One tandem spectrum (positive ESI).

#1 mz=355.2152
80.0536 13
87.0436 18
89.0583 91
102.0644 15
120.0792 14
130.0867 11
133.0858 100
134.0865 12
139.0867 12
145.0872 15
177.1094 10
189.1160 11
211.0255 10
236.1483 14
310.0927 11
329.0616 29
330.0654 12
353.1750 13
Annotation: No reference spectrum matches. No formula scored well. Small ions: 139.0867 C7H11N2O+, 133.0858 C6H13O3+, 130.0867 C6H12NO2+, 87.0436 C4H7O2+. Commonly read as 133.0858 (polyethylene glycol unit), though other structures fit. tR 3.2 min.

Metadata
Organism or sample type: Homo sapiens
MS platform: maXis
Study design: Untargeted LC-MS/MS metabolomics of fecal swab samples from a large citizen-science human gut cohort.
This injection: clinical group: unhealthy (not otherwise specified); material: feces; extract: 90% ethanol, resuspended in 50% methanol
Project: AmericanGut3K dataset
